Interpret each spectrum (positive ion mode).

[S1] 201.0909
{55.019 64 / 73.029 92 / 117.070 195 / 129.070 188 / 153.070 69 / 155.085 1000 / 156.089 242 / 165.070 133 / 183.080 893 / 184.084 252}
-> Small ions: 155.085 C12H11+, 129.070 C10H9+, 117.070 C9H9+, 73.029 C3H5O2+, 55.019 C3H3O+. No formula scored well. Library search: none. It comes off at 3.8 min.

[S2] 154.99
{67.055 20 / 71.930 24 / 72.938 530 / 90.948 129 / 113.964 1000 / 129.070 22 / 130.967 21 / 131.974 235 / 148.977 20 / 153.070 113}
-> Reads as inorganic or metal-containing ion. Confidence 0.80. It comes off at 3.9 min.

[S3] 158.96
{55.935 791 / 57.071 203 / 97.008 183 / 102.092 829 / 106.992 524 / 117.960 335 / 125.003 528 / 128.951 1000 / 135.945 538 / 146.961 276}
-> Reads as inorganic or metal-containing ion. Confidence 0.80. It comes off at 3.9 min.

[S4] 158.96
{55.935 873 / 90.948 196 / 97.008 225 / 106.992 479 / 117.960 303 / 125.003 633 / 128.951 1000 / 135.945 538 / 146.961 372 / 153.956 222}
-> Reads as inorganic or metal-containing ion. Confidence 0.80. It comes off at 3.8 min.

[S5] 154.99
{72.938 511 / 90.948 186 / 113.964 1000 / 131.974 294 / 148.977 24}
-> Reads as inorganic or metal-containing ion. Confidence 0.80. It comes off at 3.8 min.

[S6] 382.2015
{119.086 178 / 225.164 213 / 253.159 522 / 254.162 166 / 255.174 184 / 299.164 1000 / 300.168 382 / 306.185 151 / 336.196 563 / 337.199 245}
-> Small ions: 119.086 C9H11+. No formula scored well. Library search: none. It comes off at 3.9 min.

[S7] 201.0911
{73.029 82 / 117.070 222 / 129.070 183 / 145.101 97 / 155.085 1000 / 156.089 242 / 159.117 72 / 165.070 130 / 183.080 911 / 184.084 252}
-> Small ions: 155.085 C12H11+, 145.101 C11H13+, 129.070 C10H9+, 117.070 C9H9+, 73.029 C3H5O2+. No formula scored well. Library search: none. It comes off at 3.9 min.

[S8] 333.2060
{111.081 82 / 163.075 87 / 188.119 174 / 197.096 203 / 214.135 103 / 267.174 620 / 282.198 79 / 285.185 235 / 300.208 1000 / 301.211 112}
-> Small ions: 111.081 C7H11O+. No formula scored well. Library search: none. It comes off at 3.9 min.

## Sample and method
Species: Euphorbiaceae
Acquired on: Q-Exactive Plus
Study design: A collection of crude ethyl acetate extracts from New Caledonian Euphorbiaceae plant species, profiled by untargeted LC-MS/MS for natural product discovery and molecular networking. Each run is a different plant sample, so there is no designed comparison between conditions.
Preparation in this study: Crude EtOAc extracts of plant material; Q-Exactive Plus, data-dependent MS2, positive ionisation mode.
Method: Q-Exactive Plus, ddMS2, positive mode
Extract: ethyl acetate
Material: plant crude extract
Setting: New Caledonia
Study: New Caledonian Euphorbiaceae part1
Accession: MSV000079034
